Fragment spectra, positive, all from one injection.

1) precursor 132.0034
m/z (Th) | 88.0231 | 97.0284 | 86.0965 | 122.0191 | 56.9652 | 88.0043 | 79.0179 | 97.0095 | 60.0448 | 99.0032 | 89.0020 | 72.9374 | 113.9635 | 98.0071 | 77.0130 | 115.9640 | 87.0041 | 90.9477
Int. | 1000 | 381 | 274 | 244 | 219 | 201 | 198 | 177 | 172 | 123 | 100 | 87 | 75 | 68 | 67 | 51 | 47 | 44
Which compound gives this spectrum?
No formula scored well. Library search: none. tR 3.6 min.

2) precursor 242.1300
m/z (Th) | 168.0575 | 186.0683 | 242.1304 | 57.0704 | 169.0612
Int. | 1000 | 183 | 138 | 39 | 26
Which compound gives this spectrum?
Likely threo-Dihydrobupropion, CC(NC(C)(C)C)C(O)c1cccc(Cl)c1 (C13H20ClNO, [M+H]+). Confidence 0.77. tR 3.3 min.
Assigned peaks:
- 168.0575 C9H11ClN+ (loss of C4H10O)
- 186.0683 C9H13ClNO+ (loss of C4H8)
- 242.1304 C13H21ClNO+ (precursor)
Chance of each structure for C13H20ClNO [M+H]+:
- threo-Dihydrobupropion, CC(NC(C)(C)C)C(O)c1cccc(Cl)c1 (77%)
- other (23%)

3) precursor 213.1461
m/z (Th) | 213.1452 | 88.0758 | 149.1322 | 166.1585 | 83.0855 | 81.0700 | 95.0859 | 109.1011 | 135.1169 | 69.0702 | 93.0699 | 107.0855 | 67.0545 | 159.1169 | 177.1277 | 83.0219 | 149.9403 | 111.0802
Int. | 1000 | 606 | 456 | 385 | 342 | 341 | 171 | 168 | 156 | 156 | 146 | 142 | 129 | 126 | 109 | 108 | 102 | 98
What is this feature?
Ion C10H22NaO3+, likely [M+Na]+ of C10H22O3; structure open. Class: Organooxygen compounds. This ion alone may not settle the call. Confidence 0.90. tR 4.0 min.
Assigned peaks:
- 67.0545 C5H7+
- 69.0702 C5H9+
- 81.0700 C6H9+
- 83.0855 C6H11+
- 93.0699 C7H9+
- 95.0859 C7H11+
- 107.0855 C8H11+
- 109.1011 C8H13+
- 111.0802 C7H11O+
- 135.1169 C10H15+ (loss of H7NaO3)
- 213.1452 C10H22NaO3+ (precursor)

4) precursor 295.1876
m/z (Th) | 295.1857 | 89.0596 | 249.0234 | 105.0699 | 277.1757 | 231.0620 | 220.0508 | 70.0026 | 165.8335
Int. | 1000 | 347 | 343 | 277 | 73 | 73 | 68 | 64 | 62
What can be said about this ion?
Small ions: 89.0596 C4H9O2+. Often a marker: 89.0596 (polyethylene glycol unit); isomers are possible. No formula scored well. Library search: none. tR 3.6 min.

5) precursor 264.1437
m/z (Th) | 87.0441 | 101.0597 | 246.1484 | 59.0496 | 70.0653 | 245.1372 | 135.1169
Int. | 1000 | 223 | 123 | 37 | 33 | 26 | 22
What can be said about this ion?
Best ion formula, uncertain: C11H22NO6+. Confidence 0.53. tR 2.9 min.
Assigned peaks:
- 87.0441 C4H7O2+
- 101.0597 C5H9O2+

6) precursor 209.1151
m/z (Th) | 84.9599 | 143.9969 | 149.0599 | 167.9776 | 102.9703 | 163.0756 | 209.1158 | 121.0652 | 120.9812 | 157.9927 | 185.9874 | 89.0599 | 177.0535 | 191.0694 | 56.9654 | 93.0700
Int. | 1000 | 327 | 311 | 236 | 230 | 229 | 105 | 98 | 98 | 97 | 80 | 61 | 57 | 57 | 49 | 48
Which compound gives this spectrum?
Best ion formula, uncertain: C10H18NaO3+. This ion alone may not settle the call. Some main peaks are unassigned, so the spectrum may be mixed. tR 3.1 min.

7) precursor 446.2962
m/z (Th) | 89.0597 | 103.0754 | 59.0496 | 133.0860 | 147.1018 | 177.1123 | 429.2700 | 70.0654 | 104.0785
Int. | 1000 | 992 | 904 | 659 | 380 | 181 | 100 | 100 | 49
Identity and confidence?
Likely nonaethylene glycol monomethyl ether, COCCOCCOCCOCCOCCOCCOCCOCCOCCO (C19H40O10, [M+NH4]+). Confidence 0.74. tR 2.9 min.
Assigned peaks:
- 59.0496 C3H7O+
- 89.0597 C4H9O2+
- 103.0754 C5H11O2+
- 133.0860 C6H13O3+
- 147.1018 C7H15O3+
- 177.1123 C8H17O4+
- 429.2700 C19H41O10+ (loss of NH3)
Chance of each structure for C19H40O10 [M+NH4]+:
- nonaethylene glycol monomethyl ether, COCCOCCOCCOCCOCCOCCOCCOCCOCCO (74%)
- other (26%)

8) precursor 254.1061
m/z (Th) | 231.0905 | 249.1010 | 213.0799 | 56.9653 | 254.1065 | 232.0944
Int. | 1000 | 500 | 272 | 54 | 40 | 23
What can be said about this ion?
Likely metal adduct ion. Confidence 0.59. tR 3.3 min.

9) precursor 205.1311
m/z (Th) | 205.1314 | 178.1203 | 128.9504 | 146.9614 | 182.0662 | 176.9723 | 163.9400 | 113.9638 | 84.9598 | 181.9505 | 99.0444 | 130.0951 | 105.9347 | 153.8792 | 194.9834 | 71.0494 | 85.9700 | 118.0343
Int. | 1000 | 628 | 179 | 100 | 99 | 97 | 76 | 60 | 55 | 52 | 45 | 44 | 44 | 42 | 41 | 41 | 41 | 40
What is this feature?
Ion formula C10H18N2NaO+; adduct and structure open. This scan alone may not settle the call. Confidence 0.93. tR 3.2 min.
Assigned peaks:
- 71.0494 C4H7O+
- 178.1203 C9H17NNaO+ (loss of HCN)
- 205.1314 C10H18N2NaO+ (precursor)

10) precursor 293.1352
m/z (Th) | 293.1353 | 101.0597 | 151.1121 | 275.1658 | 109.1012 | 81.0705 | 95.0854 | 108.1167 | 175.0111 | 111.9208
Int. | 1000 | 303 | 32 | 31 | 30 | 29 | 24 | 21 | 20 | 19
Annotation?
[M+Na]+ of C14H22O5; best candidate, uncertain: 2-[2-[2-(2-phenoxyethoxy)ethoxy]ethoxy]ethanol, OCCOCCOCCOCCOc1ccccc1. This ion alone may not settle the call. Confidence 0.69. tR 3.6 min.
Assigned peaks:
- 81.0705 C6H9+
- 95.0854 C7H11+
- 101.0597 C5H9O2+
- 109.1012 C8H13+
- 151.1121 C10H15O+
- 293.1353 C14H22NaO5+ (precursor)

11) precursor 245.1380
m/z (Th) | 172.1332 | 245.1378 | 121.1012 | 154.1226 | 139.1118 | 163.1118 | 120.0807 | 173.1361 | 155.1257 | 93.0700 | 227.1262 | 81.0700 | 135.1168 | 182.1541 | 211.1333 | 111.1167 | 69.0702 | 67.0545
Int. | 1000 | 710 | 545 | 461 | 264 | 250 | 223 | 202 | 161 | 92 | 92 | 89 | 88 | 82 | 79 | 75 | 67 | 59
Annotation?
Small ions: 139.1118 C9H15O+, 135.1168 C10H15+, 121.1012 C9H13+, 120.0807 C8H10N+, 111.1167 C8H15+, 93.0700 C7H9+, 81.0700 C6H9+, 69.0702 C5H9+, 67.0545 C5H7+. Often a marker: 120.0807 (phenylalanine immonium); isomers are possible. No formula scored well. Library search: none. tR 2.8 min.

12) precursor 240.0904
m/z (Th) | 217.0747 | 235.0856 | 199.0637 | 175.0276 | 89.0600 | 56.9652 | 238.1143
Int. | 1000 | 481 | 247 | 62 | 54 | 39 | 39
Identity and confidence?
Likely metal adduct ion. Confidence 0.56. tR 2.7 min.

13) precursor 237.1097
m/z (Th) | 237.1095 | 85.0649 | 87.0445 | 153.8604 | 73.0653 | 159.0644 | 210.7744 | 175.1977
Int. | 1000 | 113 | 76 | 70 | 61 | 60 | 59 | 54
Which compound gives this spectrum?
Ion C11H18NaO4+, likely [M+Na]+ of C11H18O4; structure open. This ion alone may not settle the call. Confidence 0.89. tR 3.5 min.
Assigned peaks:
- 73.0653 C4H9O+
- 85.0649 C5H9O+
- 87.0445 C4H7O2+
- 159.0644 C7H11O4+ (loss of C4H7Na)
- 237.1095 C11H18NaO4+ (precursor)

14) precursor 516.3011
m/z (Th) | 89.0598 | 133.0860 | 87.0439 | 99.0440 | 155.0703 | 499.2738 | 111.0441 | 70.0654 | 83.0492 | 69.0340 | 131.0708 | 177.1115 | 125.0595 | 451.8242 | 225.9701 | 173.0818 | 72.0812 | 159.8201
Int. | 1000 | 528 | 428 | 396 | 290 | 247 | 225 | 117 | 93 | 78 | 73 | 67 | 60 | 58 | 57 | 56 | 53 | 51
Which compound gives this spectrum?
Best ion formula, uncertain: C22H46NO12+. Confidence 0.69. tR 2.7 min.
Assigned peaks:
- 69.0340 C4H5O+
- 83.0492 C5H7O+
- 87.0439 C4H7O2+
- 89.0598 C4H9O2+
- 99.0440 C5H7O2+
- 111.0441 C6H7O2+
- 125.0595 C7H9O2+
- 131.0708 C6H11O3+
- 133.0860 C6H13O3+
- 155.0703 C8H11O3+
- 177.1115 C8H17O4+
- 499.2738 C22H43O12+ (loss of NH3)
Chance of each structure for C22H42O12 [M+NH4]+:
- OCCOCCOCCOCCOC1COC2C(OCCOCCOCCOCCO)COC12 (28%)
- O=C(CCCCC(=O)OCCOCCOCCOCCO)OCCOCCOCCOCCO (6%)
- OCCOCCOCCOCCOCCOC1COC2C(OCCOCCOCCO)COC12 (in silico) (3%)
- other (63%)

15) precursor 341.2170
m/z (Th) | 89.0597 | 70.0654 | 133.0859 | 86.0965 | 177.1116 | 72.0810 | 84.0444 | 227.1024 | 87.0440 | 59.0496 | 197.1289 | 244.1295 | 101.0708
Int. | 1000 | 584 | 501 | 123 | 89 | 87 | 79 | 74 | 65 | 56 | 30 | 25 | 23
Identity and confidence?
Small ions: 89.0597 C4H9O2+, 87.0440 C4H7O2+, 86.0965 C5H12N+, 84.0444 C4H6NO+, 72.0810 C4H10N+, 70.0654 C4H8N+, 59.0496 C3H7O+. Often a marker: 89.0597 (polyethylene glycol unit), 70.0654 (proline immonium); isomers are possible. Candidate ion formulas, none certain: C16H29N4O4+ (96% of fragment height). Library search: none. tR 2.5 min.

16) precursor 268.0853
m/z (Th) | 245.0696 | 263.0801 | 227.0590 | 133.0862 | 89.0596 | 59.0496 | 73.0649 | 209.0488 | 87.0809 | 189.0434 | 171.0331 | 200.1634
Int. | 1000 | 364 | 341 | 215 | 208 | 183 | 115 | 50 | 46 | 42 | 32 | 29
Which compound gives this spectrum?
Small ions: 133.0862 C6H13O3+, 89.0596 C4H9O2+, 73.0649 C4H9O+, 59.0496 C3H7O+. Often a marker: 133.0862 (polyethylene glycol unit), 89.0596 (polyethylene glycol unit); isomers are possible. No formula scored well. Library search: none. tR 3.2 min.

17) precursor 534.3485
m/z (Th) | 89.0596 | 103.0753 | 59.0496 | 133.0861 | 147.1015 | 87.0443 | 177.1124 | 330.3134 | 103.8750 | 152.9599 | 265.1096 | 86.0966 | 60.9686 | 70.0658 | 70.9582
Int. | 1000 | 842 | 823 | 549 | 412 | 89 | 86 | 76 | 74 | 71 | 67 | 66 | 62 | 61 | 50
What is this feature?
Likely COCCOCCOCCOCCOCCOCCOCCOCCOCCOCCOCCO (C23H48O12, [M+NH4]+). Class: Organooxygen compounds. Confidence 0.71. tR 3.1 min.
Assigned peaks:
- 59.0496 C3H7O+
- 87.0443 C4H7O2+
- 89.0596 C4H9O2+
- 103.0753 C5H11O2+
- 133.0861 C6H13O3+
- 147.1015 C7H15O3+
- 177.1124 C8H17O4+
Chance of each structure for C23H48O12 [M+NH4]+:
- COCCOCCOCCOCCOCCOCCOCCOCCOCCOCCOCCO (71%)
- other (29%)

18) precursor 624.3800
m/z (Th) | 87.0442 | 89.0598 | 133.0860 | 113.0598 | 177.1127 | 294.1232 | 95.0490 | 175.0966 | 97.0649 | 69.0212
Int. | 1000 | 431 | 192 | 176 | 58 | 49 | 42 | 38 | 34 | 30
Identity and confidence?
Small ions: 133.0860 C6H13O3+, 113.0598 C6H9O2+, 89.0598 C4H9O2+, 87.0442 C4H7O2+. Often a marker: 133.0860 (polyethylene glycol unit), 89.0598 (polyethylene glycol unit); isomers are possible. No formula scored well. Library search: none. tR 2.9 min.

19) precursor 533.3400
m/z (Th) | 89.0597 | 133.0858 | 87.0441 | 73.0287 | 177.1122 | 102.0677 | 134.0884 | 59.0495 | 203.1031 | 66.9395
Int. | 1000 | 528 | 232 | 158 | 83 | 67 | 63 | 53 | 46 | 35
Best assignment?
Small ions: 89.0597 C4H9O2+, 87.0441 C4H7O2+, 73.0287 C3H5O2+, 59.0495 C3H7O+. Often a marker: 89.0597 (polyethylene glycol unit); isomers are possible. Candidate ion formulas, none certain: C26H49N2O9+ (89% of fragment height). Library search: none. tR 3.6 min.

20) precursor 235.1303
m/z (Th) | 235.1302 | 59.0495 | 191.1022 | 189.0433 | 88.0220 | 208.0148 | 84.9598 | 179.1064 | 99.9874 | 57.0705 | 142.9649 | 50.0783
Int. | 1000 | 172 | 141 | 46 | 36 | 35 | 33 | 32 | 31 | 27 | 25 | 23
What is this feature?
Ion formula C12H20NaO3+; adduct and structure open. This ion alone may not settle the call. tR 3.8 min.

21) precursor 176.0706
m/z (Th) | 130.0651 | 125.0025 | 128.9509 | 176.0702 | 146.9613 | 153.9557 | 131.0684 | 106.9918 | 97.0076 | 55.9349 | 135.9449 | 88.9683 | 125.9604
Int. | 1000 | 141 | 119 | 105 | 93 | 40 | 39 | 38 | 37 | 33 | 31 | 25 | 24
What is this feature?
Likely Indole-3-acetic acid, O=C(O)Cc1c[nH]c2ccccc12 (C10H9NO2, [M+H]+). Class: Indoles and derivatives. Confidence 0.80. tR 3.1 min.
Assigned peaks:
- 130.0651 C9H8N+ indolylmethyl (quinolinium)
- 176.0702 C10H10NO2+ (precursor)
Chance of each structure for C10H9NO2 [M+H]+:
- Indole-3-acetic acid, O=C(O)Cc1c[nH]c2ccccc12 (80%)
- other (20%)

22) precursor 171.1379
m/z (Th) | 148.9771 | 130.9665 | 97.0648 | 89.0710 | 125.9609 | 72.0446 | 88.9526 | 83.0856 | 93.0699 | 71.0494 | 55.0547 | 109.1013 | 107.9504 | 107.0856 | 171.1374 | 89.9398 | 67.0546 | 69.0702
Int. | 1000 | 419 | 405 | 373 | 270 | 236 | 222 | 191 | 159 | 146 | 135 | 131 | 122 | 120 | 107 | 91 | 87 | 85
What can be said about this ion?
Ion formula C10H19O2+; adduct and structure open. Some main peaks are unassigned, so the spectrum may be mixed. tR 2.5 min.

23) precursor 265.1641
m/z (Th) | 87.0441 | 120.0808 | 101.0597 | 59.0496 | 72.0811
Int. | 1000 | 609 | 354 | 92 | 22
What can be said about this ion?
Small ions: 120.0808 C8H10N+, 101.0597 C5H9O2+, 87.0441 C4H7O2+, 59.0496 C3H7O+. Often a marker: 120.0808 (phenylalanine immonium); isomers are possible. No formula scored well. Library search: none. tR 2.9 min.

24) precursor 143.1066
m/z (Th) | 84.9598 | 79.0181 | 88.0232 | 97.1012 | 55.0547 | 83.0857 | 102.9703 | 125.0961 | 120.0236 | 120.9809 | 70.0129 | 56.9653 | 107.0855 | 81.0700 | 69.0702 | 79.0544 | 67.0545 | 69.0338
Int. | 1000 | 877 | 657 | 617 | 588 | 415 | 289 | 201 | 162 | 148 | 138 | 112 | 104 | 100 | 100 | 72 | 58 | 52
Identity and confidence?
Ion formula C8H15O2+; adduct and structure open. May be an in-source fragment. Some main peaks are unassigned, so the spectrum may be mixed. tR 2.7 min.

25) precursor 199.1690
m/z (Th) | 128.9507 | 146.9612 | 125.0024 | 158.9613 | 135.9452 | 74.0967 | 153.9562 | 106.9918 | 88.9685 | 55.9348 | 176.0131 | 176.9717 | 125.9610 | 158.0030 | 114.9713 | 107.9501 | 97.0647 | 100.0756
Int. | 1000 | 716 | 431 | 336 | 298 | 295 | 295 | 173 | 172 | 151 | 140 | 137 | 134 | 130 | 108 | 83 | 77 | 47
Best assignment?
Ion C12H23O2+, likely [M+H]+ of C12H22O2; structure open. Some main peaks are unassigned, so the spectrum may be mixed. tR 3.5 min.

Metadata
Organism or sample type: Homo sapiens
Instrument: Q Exactive
Preparation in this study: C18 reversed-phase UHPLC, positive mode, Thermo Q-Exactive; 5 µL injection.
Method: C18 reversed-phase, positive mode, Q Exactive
Time: 12:00
Study: SEED - - part 1 Jan 2018
Keywords: SEED, Human
